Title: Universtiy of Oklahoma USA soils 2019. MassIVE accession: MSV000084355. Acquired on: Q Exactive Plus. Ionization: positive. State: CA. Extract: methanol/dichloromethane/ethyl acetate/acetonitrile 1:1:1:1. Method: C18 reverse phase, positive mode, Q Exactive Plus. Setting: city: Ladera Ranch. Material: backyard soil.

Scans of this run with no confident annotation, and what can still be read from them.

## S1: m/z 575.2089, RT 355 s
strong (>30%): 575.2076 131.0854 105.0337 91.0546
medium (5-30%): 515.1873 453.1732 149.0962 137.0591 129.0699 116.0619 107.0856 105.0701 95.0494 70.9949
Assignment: Losses from the precursor: C2H4O2 to 515.1873. Small ions: 149.0962 C10H13O+, 131.0854 C10H11+, 129.0699 C10H9+, 107.0856 C8H11+, 105.0701 C8H9+, 95.0494 C6H7O+, 91.0546 C7H7+. Formula: undetermined. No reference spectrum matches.

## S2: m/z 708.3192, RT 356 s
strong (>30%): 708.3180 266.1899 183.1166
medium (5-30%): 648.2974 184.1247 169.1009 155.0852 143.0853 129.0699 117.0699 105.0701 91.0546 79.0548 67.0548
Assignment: Losses from the precursor: C2H4O2 to 648.2974. Small ions: 169.1009 C13H13+, 155.0852 C12H11+, 143.0853 C11H11+, 129.0699 C10H9+, 117.0699 C9H9+, 105.0701 C8H9+, 91.0546 C7H7+, 79.0548 C6H7+, 67.0548 C5H7+. Formula: undetermined. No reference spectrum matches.

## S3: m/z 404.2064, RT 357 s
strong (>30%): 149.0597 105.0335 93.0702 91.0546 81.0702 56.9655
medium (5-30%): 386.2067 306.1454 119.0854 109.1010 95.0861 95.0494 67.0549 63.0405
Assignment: Formula candidates: C22H30NO6+ 0.59. Under C22H30NO6+: peaks explained: 149.0597 C9H9O2+, 119.0854 C9H11+, 109.1010 C8H13+, 105.0335 C7H5O+, 95.0861 C7H11+, 95.0494 C6H7O+, 93.0702 C7H9+, 91.0546 C7H7+, 81.0702 C6H9+, 67.0549 C5H7+. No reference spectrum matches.

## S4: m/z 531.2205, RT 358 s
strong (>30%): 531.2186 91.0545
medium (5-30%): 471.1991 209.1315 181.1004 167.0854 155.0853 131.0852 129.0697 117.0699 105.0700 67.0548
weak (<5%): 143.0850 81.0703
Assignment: Ion formula probably C26H36NaO10+. Confidence 0.53.
Peak assignments: 67.0548 C5H7+; 81.0703 C6H9+; 91.0545 C7H7+; 105.0700 C8H9+; 117.0699 C9H9+; 129.0697 C10H9+; 131.0852 C10H11+; 143.0850 C11H11+; 155.0853 C12H11+; 167.0854 C13H11+; 181.1004 C14H13+; 471.1991 C24H32NaO8+; 531.2186 C26H36NaO10+ precursor

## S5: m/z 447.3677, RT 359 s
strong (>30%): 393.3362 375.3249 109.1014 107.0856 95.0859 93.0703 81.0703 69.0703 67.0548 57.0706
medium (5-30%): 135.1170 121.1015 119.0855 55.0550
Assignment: Losses from the precursor: 3 H2O to 393.3362. Formula candidates: C25H51O6+ 0.83. Top candidate: [M+H]+ of C25H50O6. Under C25H51O6+: fragments: 393.3362 C25H45O3+, 375.3249 C25H43O2+, 135.1170 C10H15+, 121.1015 C9H13+, 119.0855 C9H11+, 109.1014 C8H13+, 107.0856 C8H11+, 95.0859 C7H11+, 93.0703 C7H9+, 81.0703 C6H9+, 69.0703 C5H9+, 67.0548 C5H7+, 57.0706 C4H9+, 55.0550 C4H7+. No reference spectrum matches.

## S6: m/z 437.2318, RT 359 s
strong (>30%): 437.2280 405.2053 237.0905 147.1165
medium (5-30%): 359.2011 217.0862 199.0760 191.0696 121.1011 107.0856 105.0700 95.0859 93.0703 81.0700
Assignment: Losses from the precursor: CH4O to 405.2053. Formula candidates: C27H33O5+ 0.88. Under C27H33O5+: peaks explained: 405.2053 C26H29O4+, 359.2011 C25H27O2+, 237.0905 C16H13O2+, 217.0862 C13H13O3+, 199.0760 C13H11O2+, 191.0696 C11H11O3+, 147.1165 C11H15+, 121.1011 C9H13+, 107.0856 C8H11+, 105.0700 C8H9+, 95.0859 C7H11+, 93.0703 C7H9+, 81.0700 C6H9+. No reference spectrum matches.

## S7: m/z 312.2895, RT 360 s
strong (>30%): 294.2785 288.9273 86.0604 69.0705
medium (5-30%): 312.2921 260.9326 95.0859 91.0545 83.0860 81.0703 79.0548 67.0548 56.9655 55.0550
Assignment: Tentatively the lipid SPB 19:2;O2 (C19H37NO2, [M+H]+). Confidence 0.85.
Peak assignments: 55.0550 C4H7+; 67.0548 C5H7+; 69.0705 C5H9+; 79.0548 C6H7+; 81.0703 C6H9+; 83.0860 C6H11+; 86.0604 C4H8NO+; 91.0545 C7H7+; 95.0859 C7H11+; 294.2785 C19H36NO+; 312.2921 C19H38NO2+ precursor

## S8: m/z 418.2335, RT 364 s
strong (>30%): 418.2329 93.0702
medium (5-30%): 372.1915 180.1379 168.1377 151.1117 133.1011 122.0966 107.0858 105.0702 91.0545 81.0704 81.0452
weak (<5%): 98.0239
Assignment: Likely formula C22H31N3O5 ([M+H]+, ion C22H32N3O5+). Confidence 0.82.
Peak assignments: 81.0452 C4H5N2+; 81.0704 C6H9+; 91.0545 C7H7+; 93.0702 C7H9+; 98.0239 C4H4NO2+; 105.0702 C8H9+; 107.0858 C8H11+; 122.0966 C8H12N+; 133.1011 C10H13+; 151.1117 C10H15O+; 168.1377 C10H18NO+; 180.1379 C11H18NO+; 372.1915 C20H26N3O4+; 418.2329 C22H32N3O5+ precursor

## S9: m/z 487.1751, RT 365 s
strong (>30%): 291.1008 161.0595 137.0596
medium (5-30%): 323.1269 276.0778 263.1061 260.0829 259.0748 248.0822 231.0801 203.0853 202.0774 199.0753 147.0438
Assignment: Likely formula C29H26O7 ([M+H]+, ion C29H27O7+). Confidence 0.87.
Peak assignments: 137.0596 C8H9O2+; 147.0438 C9H7O2+; 161.0595 C10H9O2+; 199.0753 C13H11O2+; 203.0853 C16H11+; 231.0801 C17H11O+; 259.0748 C18H11O2+; 260.0829 C18H12O2+•; 263.1061 C18H15O2+; 276.0778 C18H12O3+•; 291.1008 C19H15O3+; 323.1269 C20H19O4+

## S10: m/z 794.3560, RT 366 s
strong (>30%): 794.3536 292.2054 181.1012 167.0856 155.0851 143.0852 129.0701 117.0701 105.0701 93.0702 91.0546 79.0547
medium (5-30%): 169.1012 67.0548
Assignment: Small ions: 169.1012 C13H13+, 155.0851 C12H11+, 143.0852 C11H11+, 129.0701 C10H9+, 117.0701 C9H9+, 105.0701 C8H9+, 93.0702 C7H9+, 91.0546 C7H7+, 79.0547 C6H7+, 67.0548 C5H7+. Formula: undetermined. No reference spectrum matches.

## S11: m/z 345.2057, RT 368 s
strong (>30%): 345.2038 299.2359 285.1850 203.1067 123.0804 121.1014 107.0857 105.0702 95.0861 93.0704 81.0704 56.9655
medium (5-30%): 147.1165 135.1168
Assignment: Losses from the precursor: C2H4O2 to 285.1850. Small ions: 147.1165 C11H15+, 135.1168 C10H15+, 123.0804 C8H11O+, 121.1014 C9H13+, 107.0857 C8H11+, 105.0702 C8H9+, 95.0861 C7H11+, 93.0704 C7H9+, 81.0704 C6H9+. Formula: undetermined. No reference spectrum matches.

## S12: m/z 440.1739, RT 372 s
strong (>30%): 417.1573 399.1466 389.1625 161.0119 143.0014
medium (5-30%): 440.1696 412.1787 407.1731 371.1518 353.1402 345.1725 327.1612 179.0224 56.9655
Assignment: Losses from the precursor: CO to 412.1787. Formula: undetermined. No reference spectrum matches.

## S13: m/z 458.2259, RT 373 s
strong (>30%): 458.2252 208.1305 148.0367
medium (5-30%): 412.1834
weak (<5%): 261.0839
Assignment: Losses from the precursor: C2H6O to 412.1834. Formula candidates: C22H33N3NaO6+ 0.21. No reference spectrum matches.

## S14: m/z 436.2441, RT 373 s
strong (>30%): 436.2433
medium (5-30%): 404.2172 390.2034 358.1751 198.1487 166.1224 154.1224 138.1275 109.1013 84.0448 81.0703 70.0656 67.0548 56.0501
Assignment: Losses from the precursor: C2H6O to 390.2034. Small ions: 138.1275 C9H16N+, 109.1013 C8H13+, 84.0448 C4H6NO+, 81.0703 C6H9+, 70.0656 C4H8N+, 67.0548 C5H7+, 56.0501 C3H6N+. Formula candidates: C22H34N3O6+ 0.50. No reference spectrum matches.

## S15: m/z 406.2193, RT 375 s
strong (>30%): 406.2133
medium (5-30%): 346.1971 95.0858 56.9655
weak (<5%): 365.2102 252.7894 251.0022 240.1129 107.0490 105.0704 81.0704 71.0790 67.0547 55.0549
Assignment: Small ions: 107.0490 C7H7O+, 105.0704 C8H9+, 95.0858 C7H11+, 81.0704 C6H9+, 67.0547 C5H7+, 55.0549 C4H7+. Formula: undetermined. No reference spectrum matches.

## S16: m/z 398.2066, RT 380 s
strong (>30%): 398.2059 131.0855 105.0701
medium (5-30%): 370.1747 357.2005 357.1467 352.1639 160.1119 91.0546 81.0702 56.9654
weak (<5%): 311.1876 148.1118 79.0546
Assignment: Ion formula probably C22H28N3O4+. Confidence 0.53.
Peak assignments: 81.0702 C6H9+; 91.0546 C7H7+; 105.0701 C8H9+; 131.0855 C10H11+; 160.1119 C11H14N+; 398.2059 C22H28N3O4+ precursor

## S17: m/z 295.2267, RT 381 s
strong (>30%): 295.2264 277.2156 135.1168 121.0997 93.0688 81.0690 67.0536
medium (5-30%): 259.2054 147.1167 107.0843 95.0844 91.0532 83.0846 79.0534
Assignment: The ion is C18H31O3+. A better scan would help confirm this. Confidence 0.98.
Peak assignments: 67.0536 C5H7+; 79.0534 C6H7+; 81.0690 C6H9+; 135.1168 C10H15+; 147.1167 C11H15+; 259.2054 C18H27O+; 277.2156 C18H29O2+; 295.2264 C18H31O3+ precursor

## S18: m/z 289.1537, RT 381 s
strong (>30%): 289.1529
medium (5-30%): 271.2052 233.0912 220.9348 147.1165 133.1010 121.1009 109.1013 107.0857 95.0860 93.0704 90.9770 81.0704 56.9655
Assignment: The ion is C12H27NaO4P+. Likely class: Organic phosphoric acids and derivatives. Another ion of the same compound would help confirm this. Confidence 0.97.
Peak assignments: 81.0704 C6H9+; 93.0704 C7H9+; 95.0860 C7H11+; 107.0857 C8H11+; 109.1013 C8H13+; 121.1009 C9H13+; 133.1010 C10H13+; 147.1165 C11H15+; 233.0912 C8H19NaO4P+; 289.1529 C12H27NaO4P+ precursor

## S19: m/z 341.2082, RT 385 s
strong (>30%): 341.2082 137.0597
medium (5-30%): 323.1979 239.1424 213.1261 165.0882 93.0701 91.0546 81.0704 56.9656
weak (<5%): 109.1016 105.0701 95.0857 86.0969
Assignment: Ion formula probably C20H30NaO3+. Confidence 0.85.
Peak assignments: 81.0704 C6H9+; 91.0546 C7H7+; 93.0701 C7H9+; 95.0857 C7H11+; 105.0701 C8H9+; 109.1016 C8H13+; 137.0597 C8H9O2+; 165.0882 C8H14NaO2+; 213.1261 C13H18NaO+; 239.1424 C17H19O+; 323.1979 C20H28NaO2+; 341.2082 C20H30NaO3+ precursor

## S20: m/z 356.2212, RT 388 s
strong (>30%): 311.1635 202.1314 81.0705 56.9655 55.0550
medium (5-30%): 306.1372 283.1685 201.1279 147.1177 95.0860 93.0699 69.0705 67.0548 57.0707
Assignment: Losses from the precursor: C2H7N to 311.1635. Small ions: 95.0860 C7H11+, 93.0699 C7H9+, 81.0705 C6H9+, 69.0705 C5H9+, 67.0548 C5H7+. Formula: undetermined. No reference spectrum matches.

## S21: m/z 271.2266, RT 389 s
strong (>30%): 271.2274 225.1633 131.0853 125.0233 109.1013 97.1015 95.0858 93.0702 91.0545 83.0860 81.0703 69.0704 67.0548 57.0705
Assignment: The ion is C16H31O3+. Confidence 0.99.
Peak assignments: 57.0705 C4H9+; 67.0548 C5H7+; 69.0704 C5H9+; 81.0703 C6H9+; 83.0860 C6H11+; 91.0545 C7H7+; 93.0702 C7H9+; 95.0858 C7H11+; 97.1015 C7H13+; 109.1013 C8H13+; 131.0853 C10H11+; 271.2274 C16H31O3+ precursor

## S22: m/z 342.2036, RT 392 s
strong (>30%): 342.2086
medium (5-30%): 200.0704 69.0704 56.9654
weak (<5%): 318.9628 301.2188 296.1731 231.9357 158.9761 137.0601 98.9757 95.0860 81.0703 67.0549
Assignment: Small ions: 137.0601 C8H9O2+, 95.0860 C7H11+, 81.0703 C6H9+, 69.0704 C5H9+, 67.0549 C5H7+. Formula: undetermined. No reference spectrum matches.

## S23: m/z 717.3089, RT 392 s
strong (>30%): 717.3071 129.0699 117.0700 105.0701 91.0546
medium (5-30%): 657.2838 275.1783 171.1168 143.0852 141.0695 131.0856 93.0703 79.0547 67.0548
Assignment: Small ions: 171.1168 C13H15+, 143.0852 C11H11+, 141.0695 C11H9+, 131.0856 C10H11+, 129.0699 C10H9+, 117.0700 C9H9+, 105.0701 C8H9+, 93.0703 C7H9+, 91.0546 C7H7+, 79.0547 C6H7+, 67.0548 C5H7+. Formula candidates: C35H50NaO14+ 0.32. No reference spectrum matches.

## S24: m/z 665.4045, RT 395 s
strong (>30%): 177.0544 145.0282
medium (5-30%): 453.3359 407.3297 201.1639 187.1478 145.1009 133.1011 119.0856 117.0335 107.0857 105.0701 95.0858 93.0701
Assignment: Likely formula C40H56O8 ([M+H]+, ion C40H57O8+). Likely class: Prenol lipids. Confidence 0.98.
Peak assignments: 93.0701 C7H9+; 95.0858 C7H11+; 105.0701 C8H9+; 107.0857 C8H11+; 117.0335 C8H5O+; 119.0856 C9H11+; 133.1011 C10H13+; 145.0282 C9H5O2+; 145.1009 C11H13+; 177.0544 C10H9O3+; 187.1478 C14H19+; 201.1639 C15H21+; 407.3297 C29H43O+; 453.3359 C30H45O3+
Candidates for C40H56O8 [M+H]+, with the chance of each: 3-O-trans-Feruloyleuscaphic acid, COc1cc(C=CC(=O)OC2C(O)CC3(C)C(CCC4(C)C3CC=C3C5C(C(=O)O)(CCC(C)C5(C)O)CCC34C)C2(C)C)ccc1O 0.14; COc1cc(C=CC(=O)OCC2(C)C(O)C(O)CC3(C)C2CCC2(C)C3CC=C3C4CC(C)(C)CCC4(C(=O)O)CCC32C)ccc1O (in silico) 0.03; other 0.83

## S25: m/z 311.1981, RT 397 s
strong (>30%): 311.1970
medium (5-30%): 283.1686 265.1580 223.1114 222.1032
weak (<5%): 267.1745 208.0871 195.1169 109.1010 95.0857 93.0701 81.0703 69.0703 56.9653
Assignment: Small ions: 109.1010 C8H13+, 95.0857 C7H11+, 93.0701 C7H9+, 81.0703 C6H9+, 69.0703 C5H9+. Formula: undetermined. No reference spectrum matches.

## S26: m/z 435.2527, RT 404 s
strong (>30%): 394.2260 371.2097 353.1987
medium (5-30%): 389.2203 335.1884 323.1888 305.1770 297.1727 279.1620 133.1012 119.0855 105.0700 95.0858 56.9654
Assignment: Small ions: 133.1012 C10H13+, 119.0855 C9H11+, 105.0700 C8H9+, 95.0858 C7H11+. Formula: undetermined. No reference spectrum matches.

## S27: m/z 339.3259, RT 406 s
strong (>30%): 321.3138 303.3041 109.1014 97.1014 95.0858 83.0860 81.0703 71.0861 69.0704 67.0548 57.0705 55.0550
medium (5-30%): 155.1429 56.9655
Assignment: [M+H-H2O]+ of C22H44O3; a weak lead is 8-hydroxydocosanoic acid, CCCCCCCCCCCCCCC(O)CCCCCCC(=O)O or something close to it. Likely class: Fatty Acyls. Confidence 0.51.
Peak assignments: 55.0550 C4H7+; 57.0705 C4H9+; 67.0548 C5H7+; 69.0704 C5H9+; 71.0861 C5H11+; 81.0703 C6H9+; 83.0860 C6H11+; 95.0858 C7H11+; 97.1014 C7H13+; 109.1014 C8H13+; 155.1429 C10H19O+; 303.3041 C22H39+

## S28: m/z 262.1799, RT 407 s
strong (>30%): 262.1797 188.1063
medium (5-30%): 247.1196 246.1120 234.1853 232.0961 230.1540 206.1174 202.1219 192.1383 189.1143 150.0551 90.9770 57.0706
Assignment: Likely formula C16H23NO2 ([M+H]+, ion C16H24NO2+). Confidence 0.79.
Peak assignments: 57.0706 C4H9+; 150.0551 C8H8NO2+; 188.1063 C12H14NO+; 189.1143 C12H15NO+•; 192.1383 C12H18NO+; 202.1219 C13H16NO+; 206.1174 C12H16NO2+; 230.1540 C15H20NO+; 234.1853 C15H24NO+; 262.1797 C16H24NO2+ precursor

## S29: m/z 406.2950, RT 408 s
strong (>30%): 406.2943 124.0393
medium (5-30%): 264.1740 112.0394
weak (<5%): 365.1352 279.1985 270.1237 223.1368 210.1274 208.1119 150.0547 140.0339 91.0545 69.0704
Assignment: Ion formula probably C24H40NO4+. Confidence 0.79.
Peak assignments: 69.0704 C5H9+; 91.0545 C7H7+; 112.0394 C5H6NO2+; 124.0393 C6H6NO2+; 140.0339 C6H6NO3+; 150.0547 C8H8NO2+; 208.1119 C15H14N+; 210.1274 C15H16N+; 406.2943 C24H40NO4+ precursor
